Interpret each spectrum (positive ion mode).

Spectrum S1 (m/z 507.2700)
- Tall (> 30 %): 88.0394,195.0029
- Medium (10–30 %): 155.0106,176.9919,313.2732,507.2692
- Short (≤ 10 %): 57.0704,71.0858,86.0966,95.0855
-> Best ion formula, uncertain: C22H45NaO9P+. (p = 0.62). Retention time: 6.7 min.
Annotated peaks: 71.0858 C5H11+ | 95.0855 C7H11+ | 176.9919 C3H7NaO5P+ | 195.0029 C3H9NaO6P+ | 313.2732 C19H37O3+ | 507.2692 C22H45NaO9P+ precursor

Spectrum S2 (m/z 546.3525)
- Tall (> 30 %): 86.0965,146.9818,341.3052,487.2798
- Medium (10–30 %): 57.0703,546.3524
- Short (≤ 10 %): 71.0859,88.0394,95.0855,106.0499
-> Likely formula C26H54NO7P ([M+Na]+, ion C26H54NNaO7P+). Class: Glycerophospholipids. (p = 0.99). Retention time: 6.7 min.
Annotated peaks: 57.0703 C4H9+ | 71.0859 C5H11+ | 86.0965 C5H12N+ | 88.0394 C3H6NO2+ | 95.0855 C7H11+ | 106.0499 C3H8NO3+ | 146.9818 C2H5NaO4P+ | 341.3052 C21H41O3+ | 487.2798 C23H45NaO7P+ | 546.3524 C26H54NNaO7P+ precursor

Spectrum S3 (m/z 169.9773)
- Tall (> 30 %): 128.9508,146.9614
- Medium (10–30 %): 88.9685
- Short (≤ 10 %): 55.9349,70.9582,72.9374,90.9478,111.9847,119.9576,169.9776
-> Likely inorganic or metal-containing ion. (p = 0.80). Retention time: 6.8 min.

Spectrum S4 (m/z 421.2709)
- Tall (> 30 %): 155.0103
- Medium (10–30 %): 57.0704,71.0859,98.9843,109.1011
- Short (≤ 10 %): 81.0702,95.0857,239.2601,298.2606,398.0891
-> Best ion formula, uncertain: C21H42O6P+. (p = 0.74). Retention time: 6.8 min.
Annotated peaks: 57.0704 C4H9+ | 71.0859 C5H11+ | 81.0702 C6H9+ | 95.0857 C7H11+ | 98.9843 H4O4P+ | 109.1011 C8H13+ | 155.0103 C3H8O5P+
Structure candidates for C21H41O6P [M+H]+, most likely first: CPA(18:0/0:0), CCCCCCCCCCCCCCCCCC(=O)OCC1COP(=O)(O)O1 0.41 | not listed 0.59

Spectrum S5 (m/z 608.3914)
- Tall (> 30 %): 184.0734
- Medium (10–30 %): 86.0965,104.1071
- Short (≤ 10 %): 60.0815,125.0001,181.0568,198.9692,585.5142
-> A weak lead: PC 22:1;O, C30H58NO9P, [M+H]+. (p = 0.78). Retention time: 6.7 min.
Annotated peaks: 86.0965 C5H12N+ | 104.1071 C5H14NO+ | 125.0001 C2H6O4P+ | 184.0734 C5H15NO4P+

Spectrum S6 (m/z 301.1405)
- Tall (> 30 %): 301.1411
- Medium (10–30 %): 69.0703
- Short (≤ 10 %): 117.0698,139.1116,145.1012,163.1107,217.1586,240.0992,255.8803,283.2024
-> Best ion formula, uncertain: C16H22NaO4+. This scan alone may not settle the call. (p = 0.90). Retention time: 6.7 min.
Annotated peaks: 69.0703 C5H9+ | 117.0698 C9H9+ | 139.1116 C9H15O+ | 145.1012 C11H13+ | 217.1586 C15H21O+ | 301.1411 C16H22NaO4+ precursor

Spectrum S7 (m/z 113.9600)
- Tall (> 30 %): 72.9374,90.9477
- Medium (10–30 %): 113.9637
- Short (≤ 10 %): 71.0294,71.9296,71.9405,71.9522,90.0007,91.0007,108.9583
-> Likely inorganic or metal-containing ion. (p = 0.80). Retention time: 6.7 min.

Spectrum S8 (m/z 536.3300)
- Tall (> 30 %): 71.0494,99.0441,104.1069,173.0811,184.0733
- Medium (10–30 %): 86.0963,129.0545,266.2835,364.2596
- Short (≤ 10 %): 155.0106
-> Fragments with one fitting formula: 173.0811 C8H13O4+, 129.0545 C6H9O3+, 104.1069 C5H14NO+, 99.0441 C5H7O2+, 86.0963 C5H12N+, 71.0494 C4H7O+. Possible markers: 104.1069 (choline). Retention time: 6.7 min.

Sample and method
Sample origin: Mus musculus
Instrument: Q Exactive
Preparation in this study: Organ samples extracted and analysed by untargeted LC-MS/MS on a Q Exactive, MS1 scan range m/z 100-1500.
Sample: material: lung; sex: female
Study: ABX 3D Mouse Plates 22-28
Tags: 3DMouse
